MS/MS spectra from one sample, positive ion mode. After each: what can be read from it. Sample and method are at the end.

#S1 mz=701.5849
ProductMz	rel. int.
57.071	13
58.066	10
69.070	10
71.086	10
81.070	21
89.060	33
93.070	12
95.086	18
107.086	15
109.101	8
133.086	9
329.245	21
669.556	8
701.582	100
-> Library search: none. No formula scored well. Small ions: 109.101 C8H13+, 107.086 C8H11+, 95.086 C7H11+, 93.070 C7H9+, 89.060 C4H9O2+, 81.070 C6H9+, 71.086 C5H11+, 69.070 C5H9+. Observed at 10.6 min.

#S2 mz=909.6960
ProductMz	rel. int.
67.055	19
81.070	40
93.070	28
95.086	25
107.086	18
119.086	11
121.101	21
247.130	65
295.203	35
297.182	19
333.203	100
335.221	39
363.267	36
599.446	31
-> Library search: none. No formula scored well. Small ions: 119.086 C9H11+, 107.086 C8H11+, 95.086 C7H11+, 93.070 C7H9+, 81.070 C6H9+, 67.055 C5H7+. Observed at 10.6 min.

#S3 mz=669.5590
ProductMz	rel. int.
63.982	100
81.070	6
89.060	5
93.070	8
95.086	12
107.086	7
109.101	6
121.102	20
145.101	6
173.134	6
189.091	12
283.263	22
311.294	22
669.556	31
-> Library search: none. No formula scored well. Small ions: 109.101 C8H13+, 107.086 C8H11+, 95.086 C7H11+, 93.070 C7H9+, 89.060 C4H9O2+, 81.070 C6H9+. Observed at 10.7 min.

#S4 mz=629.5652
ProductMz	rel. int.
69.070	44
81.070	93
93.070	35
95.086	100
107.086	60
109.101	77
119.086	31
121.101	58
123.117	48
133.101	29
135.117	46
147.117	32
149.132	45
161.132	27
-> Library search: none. No formula scored well. Small ions: 149.132 C11H17+, 119.086 C9H11+, 109.101 C8H13+, 107.086 C8H11+, 95.086 C7H11+, 93.070 C7H9+, 81.070 C6H9+, 69.070 C5H9+. Observed at 10.7 min.

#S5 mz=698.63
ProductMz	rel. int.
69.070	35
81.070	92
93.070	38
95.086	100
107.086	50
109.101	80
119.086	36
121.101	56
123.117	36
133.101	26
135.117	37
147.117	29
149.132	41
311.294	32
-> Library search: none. No formula scored well. Small ions: 149.132 C11H17+, 119.086 C9H11+, 109.101 C8H13+, 107.086 C8H11+, 95.086 C7H11+, 93.070 C7H9+, 81.070 C6H9+. Observed at 10.8 min.

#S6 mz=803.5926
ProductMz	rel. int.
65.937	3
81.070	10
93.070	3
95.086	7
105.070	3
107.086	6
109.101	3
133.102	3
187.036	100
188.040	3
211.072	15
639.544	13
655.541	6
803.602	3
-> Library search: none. No formula scored well. Small ions: 107.086 C8H11+, 95.086 C7H11+, 81.070 C6H9+. Observed at 10.9 min.

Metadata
Source: Euphorbiaceae
MS platform: Q-Exactive Plus
Preparation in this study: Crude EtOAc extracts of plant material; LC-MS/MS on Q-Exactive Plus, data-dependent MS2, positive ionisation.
Method: Q-Exactive Plus, ddMS2, positive mode
Material: plant crude extract
Setting: New Caledonia
Extract: ethyl acetate
Dataset: New Caledonian Euphorbiaceae part2
